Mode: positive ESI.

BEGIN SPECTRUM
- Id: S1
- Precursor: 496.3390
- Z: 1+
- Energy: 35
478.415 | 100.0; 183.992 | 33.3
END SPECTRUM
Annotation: Best ion formula, uncertain: C24H51NO7P+. Much of the strong signal is not assigned to this ion. It comes off at 5342 s.

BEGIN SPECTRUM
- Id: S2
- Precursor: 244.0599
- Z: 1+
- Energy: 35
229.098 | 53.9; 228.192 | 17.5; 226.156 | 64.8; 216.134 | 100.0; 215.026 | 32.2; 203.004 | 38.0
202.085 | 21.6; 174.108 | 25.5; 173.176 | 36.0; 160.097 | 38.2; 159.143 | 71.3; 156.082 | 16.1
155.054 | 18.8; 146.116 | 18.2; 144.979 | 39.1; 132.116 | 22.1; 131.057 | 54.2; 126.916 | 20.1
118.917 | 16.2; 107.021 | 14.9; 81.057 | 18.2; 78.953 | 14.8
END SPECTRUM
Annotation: Best ion formula, uncertain: C13H10NO4+. This ion alone may not settle the call. Much of the strong signal is not assigned to this ion. It comes off at 5228 s.

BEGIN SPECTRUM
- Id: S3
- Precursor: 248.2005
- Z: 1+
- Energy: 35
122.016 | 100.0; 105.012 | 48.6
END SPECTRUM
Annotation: Best ion formula, uncertain: C16H26NO+. This scan alone may not settle the call. It comes off at 5173 s.

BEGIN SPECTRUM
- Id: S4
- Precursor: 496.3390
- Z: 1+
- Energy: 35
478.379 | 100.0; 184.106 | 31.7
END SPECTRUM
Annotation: Best ion formula, uncertain: C24H51NO7P+. This scan alone may not settle the call. Much of the strong signal is not assigned to this ion. It comes off at 5341 s.

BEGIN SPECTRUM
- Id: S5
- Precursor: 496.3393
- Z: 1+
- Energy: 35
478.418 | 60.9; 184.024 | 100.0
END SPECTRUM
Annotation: Best ion formula, uncertain: C24H51NO7P+. It comes off at 5205 s.

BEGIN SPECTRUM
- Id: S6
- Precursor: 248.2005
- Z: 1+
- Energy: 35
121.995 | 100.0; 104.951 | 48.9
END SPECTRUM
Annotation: Best ion formula, uncertain: C16H26NO+. This scan alone may not settle the call. Much of the strong signal is not assigned to this ion. It comes off at 5171 s.

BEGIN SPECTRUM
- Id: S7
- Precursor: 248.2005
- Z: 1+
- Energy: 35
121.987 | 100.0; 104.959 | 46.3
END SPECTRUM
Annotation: Best ion formula, uncertain: C16H26NO+. This scan alone may not settle the call. Much of the strong signal is not assigned to this ion. It comes off at 5170 s.

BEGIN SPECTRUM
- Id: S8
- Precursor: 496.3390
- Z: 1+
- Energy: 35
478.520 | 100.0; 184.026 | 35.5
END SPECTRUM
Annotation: Best ion formula, uncertain: C24H51NO7P+. This scan alone may not settle the call. Much of the strong signal is not assigned to this ion. It comes off at 5337 s.

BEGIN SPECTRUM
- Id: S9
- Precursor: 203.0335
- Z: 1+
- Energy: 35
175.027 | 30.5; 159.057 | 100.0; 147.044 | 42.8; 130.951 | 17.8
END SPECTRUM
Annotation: The ion is C11H7O4+. This scan alone may not settle the call. Much of the strong signal is not assigned to this ion. It comes off at 5220 s.

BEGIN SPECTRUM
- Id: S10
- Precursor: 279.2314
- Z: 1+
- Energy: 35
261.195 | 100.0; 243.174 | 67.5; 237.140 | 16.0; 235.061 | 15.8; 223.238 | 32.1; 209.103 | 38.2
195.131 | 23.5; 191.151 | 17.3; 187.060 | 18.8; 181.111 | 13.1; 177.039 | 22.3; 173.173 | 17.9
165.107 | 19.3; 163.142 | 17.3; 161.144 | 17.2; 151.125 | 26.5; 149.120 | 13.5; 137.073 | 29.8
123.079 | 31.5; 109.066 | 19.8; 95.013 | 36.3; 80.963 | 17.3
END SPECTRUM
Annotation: Best ion formula, uncertain: C18H31O2+. This scan alone may not settle the call. Much of the strong signal is not assigned to this ion. It comes off at 5278 s.

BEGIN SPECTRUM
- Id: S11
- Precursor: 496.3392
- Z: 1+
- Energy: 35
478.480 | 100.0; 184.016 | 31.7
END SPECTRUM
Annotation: Best ion formula, uncertain: C24H51NO7P+. This scan alone may not settle the call. Much of the strong signal is not assigned to this ion. It comes off at 5330 s.

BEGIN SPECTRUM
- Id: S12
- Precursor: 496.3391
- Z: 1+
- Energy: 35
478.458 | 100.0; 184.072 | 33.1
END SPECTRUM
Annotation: Best ion formula, uncertain: C24H51NO7P+. This scan alone may not settle the call. Much of the strong signal is not assigned to this ion. It comes off at 5339 s.

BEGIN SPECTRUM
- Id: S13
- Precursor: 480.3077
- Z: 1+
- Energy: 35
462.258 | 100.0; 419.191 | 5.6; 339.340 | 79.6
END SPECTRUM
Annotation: The ion is C23H47NO7P+. This scan alone may not settle the call. Much of the strong signal is not assigned to this ion. It comes off at 5171 s.

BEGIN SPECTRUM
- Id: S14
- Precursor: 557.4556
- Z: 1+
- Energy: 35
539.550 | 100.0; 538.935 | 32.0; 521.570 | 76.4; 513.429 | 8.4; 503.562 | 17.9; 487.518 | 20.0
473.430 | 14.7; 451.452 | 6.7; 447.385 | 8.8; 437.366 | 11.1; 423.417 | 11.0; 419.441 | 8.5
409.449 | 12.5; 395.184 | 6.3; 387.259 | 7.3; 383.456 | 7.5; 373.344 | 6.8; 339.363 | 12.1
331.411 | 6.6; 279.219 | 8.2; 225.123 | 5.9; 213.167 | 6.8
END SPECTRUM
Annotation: Best ion formula, uncertain: C36H61O4+. This scan alone may not settle the call. Much of the strong signal is not assigned to this ion. It comes off at 5280 s.

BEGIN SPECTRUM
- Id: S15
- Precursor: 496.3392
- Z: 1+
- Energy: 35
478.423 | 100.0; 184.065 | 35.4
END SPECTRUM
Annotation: Best ion formula, uncertain: C24H51NO7P+. This scan alone may not settle the call. Much of the strong signal is not assigned to this ion. It comes off at 5331 s.

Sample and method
Listed for the study as a whole: Petroselinum crispum, blank sample
Mass spectrometer: LTQ-FT (Thermo Fisher Scientific)
Sample: cultivar: Paramount; organism: Petroselinum crispum; tissue: shoot
Dataset: LC-MS analysis of parsley
Accession: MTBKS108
